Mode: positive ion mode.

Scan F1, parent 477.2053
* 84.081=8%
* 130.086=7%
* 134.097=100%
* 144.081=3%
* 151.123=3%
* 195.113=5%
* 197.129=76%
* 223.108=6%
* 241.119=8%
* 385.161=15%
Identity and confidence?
Ion formula probably C18H34N2NaO11+. This ion alone may not settle the call. Retention time: 2.7 min.
Peaks: 84.081 C5H10N+; 130.086 C6H12NO2+; 134.097 C9H12N+; 195.113 C10H15N2O2+; 197.129 C10H17N2O2+; 223.108 C11H15N2O3+; 241.119 C11H17N2O4+

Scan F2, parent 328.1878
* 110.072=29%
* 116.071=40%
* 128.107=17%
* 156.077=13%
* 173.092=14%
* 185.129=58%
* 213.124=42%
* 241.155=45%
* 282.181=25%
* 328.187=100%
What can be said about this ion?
Ion formula probably C15H26N3O5+. Retention time: 2.7 min.
Peaks: 110.072 C5H8N3+; 116.071 C5H10NO2+; 128.107 C7H14NO+; 156.077 C6H10N3O2+; 173.092 C7H13N2O3+; 185.129 C9H17N2O2+; 213.124 C10H17N2O3+; 241.155 C12H21N2O3+ (loss of C3H5NO2); 282.181 C14H24N3O3+ (loss of CH2O2); 328.187 C15H26N3O5+ precursor

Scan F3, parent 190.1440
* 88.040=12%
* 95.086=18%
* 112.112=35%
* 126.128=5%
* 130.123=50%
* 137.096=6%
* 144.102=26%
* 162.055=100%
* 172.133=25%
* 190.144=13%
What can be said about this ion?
Ion C9H20NO3+, likely [M+H]+ of C9H19NO3; structure open. Class: Carboxylic acids and derivatives. Retention time: 2.7 min.
Chance of each structure for C9H19NO3 [M+H]+: 0.12 CCCCCC(O)C(N)CC(=O)O (in silico); 0.05 CCCCC(O)CC(N)CC(=O)O (in silico); 0.83 something else
Peaks: 88.040 C3H6NO2+; 95.086 C7H11+ (loss of C2H9NO3); 112.112 C7H14N+ (loss of C2H6O3); 126.128 C8H16N+ (loss of CH2O2 + H2O); 130.123 C7H16NO+ (loss of C2H4O2); 137.096 C9H13O+ (loss of 2 H2O + NH3); 144.102 C7H14NO2+ (loss of C2H6O); 172.133 C9H18NO2+ (loss of H2O); 190.144 C9H20NO3+ precursor

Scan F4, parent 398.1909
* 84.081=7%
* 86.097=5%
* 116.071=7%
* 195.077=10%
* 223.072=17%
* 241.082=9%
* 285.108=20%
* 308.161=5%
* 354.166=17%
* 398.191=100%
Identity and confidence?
Low-mass fragments fit 116.071 C5H10NO2+, 86.097 C5H12N+, 84.081 C5H10N+. Possible markers: 86.097 (leucine or isoleucine immonium), 84.081 (lysine or pipecolate immonium). Candidate ion formulas, none certain: C18H28N3O7+, score 0.26. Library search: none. Retention time: 2.8 min.

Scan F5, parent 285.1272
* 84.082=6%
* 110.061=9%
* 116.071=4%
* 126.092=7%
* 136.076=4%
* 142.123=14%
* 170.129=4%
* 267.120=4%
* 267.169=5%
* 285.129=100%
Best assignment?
Candidate ion formulas, none certain: C13H21N2O3S+, score 0.86. Top candidate: [M+H]+ of C13H20N2O3S. Assuming C13H21N2O3S+: fragments: 142.123 C8H16NO+, 136.076 C8H10NO+, 126.092 C7H12NO+, 116.071 C5H10NO2+, 110.061 C6H8NO+, 84.082 C5H10N+. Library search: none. Retention time: 2.8 min.

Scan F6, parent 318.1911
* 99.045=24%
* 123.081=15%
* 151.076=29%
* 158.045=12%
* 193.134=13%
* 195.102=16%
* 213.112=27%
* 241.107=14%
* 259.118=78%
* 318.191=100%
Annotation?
Ion formula probably C15H28NO6+. Retention time: 2.8 min.
Peaks: 99.045 C5H7O2+; 123.081 C8H11O+; 151.076 C9H11O2+; 158.045 C6H8NO4+; 213.112 C11H17O4+; 241.107 C12H17O5+ (loss of C3H11NO); 259.118 C12H19O6+ (loss of C3H9N); 318.191 C15H28NO6+ precursor

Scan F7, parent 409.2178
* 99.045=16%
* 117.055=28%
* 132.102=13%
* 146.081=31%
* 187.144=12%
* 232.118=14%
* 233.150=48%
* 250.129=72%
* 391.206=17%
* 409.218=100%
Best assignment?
Ion C17H33N2O9+, likely [M+H]+ of C17H32N2O9; structure open. Retention time: 2.8 min.
Peaks: 99.045 C5H7O2+; 117.055 C5H9O3+; 132.102 C6H14NO2+; 146.081 C6H12NO3+; 187.144 C9H19N2O2+; 232.118 C10H18NO5+; 233.150 C10H21N2O4+; 250.129 C10H20NO6+; 409.218 C17H33N2O9+ precursor

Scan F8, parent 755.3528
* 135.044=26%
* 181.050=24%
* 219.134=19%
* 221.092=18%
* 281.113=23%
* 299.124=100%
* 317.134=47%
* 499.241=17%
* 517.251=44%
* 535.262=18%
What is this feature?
No confident formula. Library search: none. Retention time: 2.8 min.

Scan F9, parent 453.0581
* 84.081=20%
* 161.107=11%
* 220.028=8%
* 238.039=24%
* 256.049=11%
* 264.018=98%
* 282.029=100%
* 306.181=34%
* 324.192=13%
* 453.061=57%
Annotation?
Low-mass fragments fit 161.107 C10H13N2+, 84.081 C5H10N+. Possible markers: 84.081 (lysine or pipecolate immonium). No confident formula. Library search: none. Retention time: 2.8 min.

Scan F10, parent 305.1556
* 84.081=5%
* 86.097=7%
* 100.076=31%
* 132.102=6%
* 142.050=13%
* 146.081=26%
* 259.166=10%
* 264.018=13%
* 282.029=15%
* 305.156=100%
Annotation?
Low-mass fragments fit 100.076 C5H10NO+, 86.097 C5H12N+, 84.081 C5H10N+. Possible markers: 86.097 (leucine or isoleucine immonium), 84.081 (lysine or pipecolate immonium). No confident formula. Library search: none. Retention time: 2.8 min.

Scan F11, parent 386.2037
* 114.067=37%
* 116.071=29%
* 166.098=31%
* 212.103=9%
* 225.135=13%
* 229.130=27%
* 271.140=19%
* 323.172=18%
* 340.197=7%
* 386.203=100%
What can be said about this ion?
Ion C16H28N5O6+, likely [M+H]+ of C16H27N5O6; structure open. Retention time: 2.9 min.
Peaks: 114.067 C4H8N3O+; 116.071 C5H10NO2+; 166.098 C8H12N3O+; 212.103 C9H14N3O3+; 229.130 C9H17N4O3+; 271.140 C11H19N4O4+; 323.172 C15H23N4O4+ (loss of CH5NO2); 386.203 C16H28N5O6+ precursor

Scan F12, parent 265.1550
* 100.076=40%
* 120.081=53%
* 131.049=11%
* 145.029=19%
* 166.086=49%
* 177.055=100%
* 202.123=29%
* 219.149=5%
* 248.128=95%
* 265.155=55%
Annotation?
[M+H]+ of C14H20N2O3; best candidate, uncertain: 2-(5-aminopentanoylamino)-3-phenylpropanoic acid, NCCCCC(=O)NC(Cc1ccccc1)C(=O)O. Class: Carboxylic acids and derivatives. Retention time: 2.9 min.
Chance of each structure for C14H20N2O3 [M+H]+: 0.56 2-(5-aminopentanoylamino)-3-phenylpropanoic acid, NCCCCC(=O)NC(Cc1ccccc1)C(=O)O; 0.44 something else
Peaks: 100.076 C5H10NO+; 120.081 C8H10N+; 131.049 C9H7O+; 145.029 C9H5O2+; 166.086 C9H12NO2+ (loss of C5H9NO); 177.055 C10H9O3+ (loss of C4H12N2); 202.123 C13H16NO+ (loss of CH5NO2); 219.149 C13H19N2O+ (loss of CH2O2); 248.128 C14H18NO3+ (loss of NH3); 265.155 C14H21N2O3+ precursor

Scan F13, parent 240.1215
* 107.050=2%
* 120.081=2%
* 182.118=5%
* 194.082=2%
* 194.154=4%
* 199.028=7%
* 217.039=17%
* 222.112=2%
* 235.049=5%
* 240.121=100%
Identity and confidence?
The ion is C10H19NNaO4+. This ion alone may not settle the call. Retention time: 2.9 min.

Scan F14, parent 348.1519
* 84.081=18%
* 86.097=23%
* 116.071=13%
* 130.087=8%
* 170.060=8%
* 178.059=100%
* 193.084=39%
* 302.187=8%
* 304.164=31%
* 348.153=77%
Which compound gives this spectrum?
Ion formula probably C15H23N3NaO5+. This ion alone may not settle the call. Retention time: 2.9 min.
Peaks: 84.081 C5H10N+; 86.097 C5H12N+; 116.071 C5H10NO2+; 130.087 C6H12NO2+; 170.060 C11H8NO+; 178.059 C6H9N3NaO2+; 193.084 C9H14NaO3+; 304.164 C14H23N3NaO3+ (loss of CO2); 348.153 C15H23N3NaO5+ precursor

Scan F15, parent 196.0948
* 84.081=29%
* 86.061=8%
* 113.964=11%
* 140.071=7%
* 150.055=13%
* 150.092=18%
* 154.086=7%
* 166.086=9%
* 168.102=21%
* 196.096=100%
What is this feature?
The ion is C8H15NNaO3+. This ion alone may not settle the call. Retention time: 2.9 min.

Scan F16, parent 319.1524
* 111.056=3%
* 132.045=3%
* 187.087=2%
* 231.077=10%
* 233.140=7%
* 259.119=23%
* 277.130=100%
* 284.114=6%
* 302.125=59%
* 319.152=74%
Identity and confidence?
Ion formula probably C14H19N6O3+. Retention time: 2.9 min.
Peaks: 231.077 C12H11N2O3+ (loss of C2H8N4); 233.140 C12H17N4O+ (loss of C2H2N2O2); 259.119 C13H15N4O2+ (loss of CH4N2O); 277.130 C13H17N4O3+ (loss of CH2N2); 284.114 C14H14N5O2+ (loss of H2O + NH3); 302.125 C14H16N5O3+ (loss of NH3); 319.152 C14H19N6O3+ precursor

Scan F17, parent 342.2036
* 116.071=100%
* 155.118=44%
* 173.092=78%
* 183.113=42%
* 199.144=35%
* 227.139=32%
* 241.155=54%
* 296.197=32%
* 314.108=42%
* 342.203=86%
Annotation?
Ion formula probably C16H28N3O5+. Retention time: 2.9 min.
Peaks: 116.071 C5H10NO2+; 155.118 C8H15N2O+; 173.092 C7H13N2O3+; 183.113 C9H15N2O2+; 199.144 C10H19N2O2+; 227.139 C11H19N2O3+; 241.155 C12H21N2O3+; 296.197 C15H26N3O3+ (loss of CH2O2); 342.203 C16H28N3O5+ precursor

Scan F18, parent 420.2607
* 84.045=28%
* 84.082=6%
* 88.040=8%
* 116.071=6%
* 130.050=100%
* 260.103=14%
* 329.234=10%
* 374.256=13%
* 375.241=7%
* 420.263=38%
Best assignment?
Losses from the precursor: CH2O2 to 374.256. Low-mass fragments fit 130.050 C5H8NO3+, 116.071 C5H10NO2+, 88.040 C3H6NO2+, 84.082 C5H10N+, 84.045 C4H6NO+. Possible markers: 84.045 (glutamate or glutamine fragment). No confident formula. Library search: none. Retention time: 2.9 min.

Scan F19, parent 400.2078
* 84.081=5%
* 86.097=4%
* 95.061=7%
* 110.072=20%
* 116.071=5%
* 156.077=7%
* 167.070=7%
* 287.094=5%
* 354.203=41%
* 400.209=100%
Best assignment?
Ion C18H30N3O7+, likely [M+H]+ of C18H29N3O7; structure open. Retention time: 2.9 min.
Chance of each structure for C18H29N3O7 [M+H]+: 0.12 O=C(CCCCCCCC(=O)OCC(O)CO)NC(Cc1cnc[nH]1)C(=O)O (in silico); 0.04 CCC(CO)(CO)COC(=O)CCCCC(=O)NC(Cc1cnc[nH]1)C(=O)O (in silico); 0.84 something else
Peaks: 84.081 C5H10N+; 86.097 C5H12N+; 95.061 C5H7N2+; 110.072 C5H8N3+; 116.071 C5H10NO2+; 156.077 C6H10N3O2+; 167.070 C9H11O3+; 354.203 C17H28N3O5+ (loss of CH2O2); 400.209 C18H30N3O7+ precursor

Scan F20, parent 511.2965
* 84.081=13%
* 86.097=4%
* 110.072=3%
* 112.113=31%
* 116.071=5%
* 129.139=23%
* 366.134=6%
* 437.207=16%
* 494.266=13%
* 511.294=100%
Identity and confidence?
Low-mass fragments fit 129.139 C7H17N2+, 116.071 C5H10NO2+, 112.113 C7H14N+, 86.097 C5H12N+, 84.081 C5H10N+. Possible markers: 84.081 (lysine or pipecolate immonium). No confident formula. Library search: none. Retention time: 3.0 min.

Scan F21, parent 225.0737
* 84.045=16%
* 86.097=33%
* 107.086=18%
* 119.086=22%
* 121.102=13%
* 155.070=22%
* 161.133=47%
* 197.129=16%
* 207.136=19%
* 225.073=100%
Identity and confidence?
Low-mass fragments fit 84.045 C4H6NO+. Possible markers: 84.045 (glutamate or glutamine fragment). No confident formula. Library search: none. Retention time: 3.0 min.

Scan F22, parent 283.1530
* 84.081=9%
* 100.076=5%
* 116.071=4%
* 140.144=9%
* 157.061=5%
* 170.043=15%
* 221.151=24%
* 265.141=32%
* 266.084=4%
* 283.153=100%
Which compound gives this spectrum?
Low-mass fragments fit 140.144 C9H18N+, 116.071 C5H10NO2+, 100.076 C5H10NO+, 84.081 C5H10N+. Possible markers: 84.081 (lysine or pipecolate immonium). No confident formula. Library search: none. Retention time: 3.0 min.

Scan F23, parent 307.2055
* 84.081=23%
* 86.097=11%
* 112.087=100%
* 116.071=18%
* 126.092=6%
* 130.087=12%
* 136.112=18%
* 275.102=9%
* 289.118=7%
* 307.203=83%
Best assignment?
Low-mass fragments fit 130.087 C6H12NO2+, 116.071 C5H10NO2+, 86.097 C5H12N+, 84.081 C5H10N+. Possible markers: 84.081 (lysine or pipecolate immonium). No confident formula. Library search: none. Retention time: 3.0 min.

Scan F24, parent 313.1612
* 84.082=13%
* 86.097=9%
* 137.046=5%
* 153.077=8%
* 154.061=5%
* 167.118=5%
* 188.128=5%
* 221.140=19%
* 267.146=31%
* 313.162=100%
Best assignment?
Low-mass fragments fit 154.061 C6H8N3O2+, 153.077 C6H9N4O+, 86.097 C5H12N+, 84.082 C5H10N+. Possible markers: 86.097 (leucine or isoleucine immonium), 84.082 (lysine or pipecolate immonium). Candidate ion formulas, none certain: C12H21N6O4+, score 0.35. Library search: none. Retention time: 3.0 min.

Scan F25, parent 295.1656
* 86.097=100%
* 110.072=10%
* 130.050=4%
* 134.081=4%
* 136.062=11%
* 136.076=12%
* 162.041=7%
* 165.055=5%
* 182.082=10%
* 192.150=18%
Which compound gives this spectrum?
Tentatively H-Leu-Tyr-OH, CC(C)CC(N)C(=O)NC(Cc1ccc(O)cc1)C(=O)O or a related isomer (C15H22N2O4, [M+H]+). Retention time: 3.0 min.
Chance of each structure for C15H22N2O4 [M+H]+: 0.16 H-Leu-Tyr-OH, CC(C)CC(N)C(=O)NC(Cc1ccc(O)cc1)C(=O)O; 0.13 Ile-Tyr, CCC(C)C(N)C(=O)NC(Cc1ccc(O)cc1)C(=O)O; 0.71 something else
Peaks: 86.097 C5H12N+; 134.081 C5H12NO3+; 136.076 C8H10NO+; 165.055 C9H9O3+; 182.082 C9H12NO3+

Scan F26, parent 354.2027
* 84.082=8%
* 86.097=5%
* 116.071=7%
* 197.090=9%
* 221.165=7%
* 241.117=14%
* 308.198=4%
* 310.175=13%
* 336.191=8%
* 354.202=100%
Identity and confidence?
Ion formula probably C15H29N3NaO5+. Retention time: 3.0 min.
Peaks: 84.082 C5H10N+; 86.097 C5H12N+; 116.071 C5H10NO2+; 197.090 C7H14N2NaO3+; 221.165 C13H21N2O+; 241.117 C9H18N2NaO4+; 310.175 C13H25N3NaO4+ (loss of C2H4O); 336.191 C15H27N3NaO4+ (loss of H2O); 354.202 C15H29N3NaO5+ precursor

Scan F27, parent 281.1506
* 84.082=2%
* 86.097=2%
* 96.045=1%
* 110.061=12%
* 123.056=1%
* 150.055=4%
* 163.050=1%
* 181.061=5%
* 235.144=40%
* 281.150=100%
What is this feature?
Ion formula probably C14H21N2O4+. A better scan would help confirm this. Retention time: 3.0 min.
Peaks: 84.082 C5H10N+; 86.097 C5H12N+; 110.061 C6H8NO+; 150.055 C8H8NO2+; 181.061 C8H9N2O3+; 235.144 C13H19N2O2+ (loss of CH2O2); 281.150 C14H21N2O4+ precursor

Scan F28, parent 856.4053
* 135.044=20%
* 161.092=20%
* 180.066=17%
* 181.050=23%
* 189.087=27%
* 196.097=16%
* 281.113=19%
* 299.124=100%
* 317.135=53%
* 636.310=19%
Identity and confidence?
Low-mass fragments fit 161.092 C6H13N2O3+. No confident formula. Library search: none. Retention time: 3.0 min.

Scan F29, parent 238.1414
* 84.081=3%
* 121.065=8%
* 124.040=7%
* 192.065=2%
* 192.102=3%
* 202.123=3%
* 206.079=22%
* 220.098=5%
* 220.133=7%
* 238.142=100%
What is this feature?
The ion is C11H21NNaO3+. This ion alone may not settle the call. Retention time: 3.0 min.

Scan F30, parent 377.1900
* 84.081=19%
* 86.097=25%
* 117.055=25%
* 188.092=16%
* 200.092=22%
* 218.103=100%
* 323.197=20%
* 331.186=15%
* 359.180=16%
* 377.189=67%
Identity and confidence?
Losses from the precursor: H2O to 359.180, CH2O2 to 331.186. Low-mass fragments fit 117.055 C5H9O3+, 86.097 C5H12N+, 84.081 C5H10N+. Possible markers: 86.097 (leucine or isoleucine immonium), 84.081 (lysine or pipecolate immonium). No confident formula. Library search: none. Retention time: 3.0 min.

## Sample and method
Sample origin: Mus musculus
Acquired on: Q Exactive
Study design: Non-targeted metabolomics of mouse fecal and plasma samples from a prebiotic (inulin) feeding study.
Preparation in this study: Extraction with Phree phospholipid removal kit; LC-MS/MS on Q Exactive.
Material: feces
Treatment: inulin prebiotic
Extract: Phree phospholipid removal kit
Dataset: Plasma and Fecal Samples
Repository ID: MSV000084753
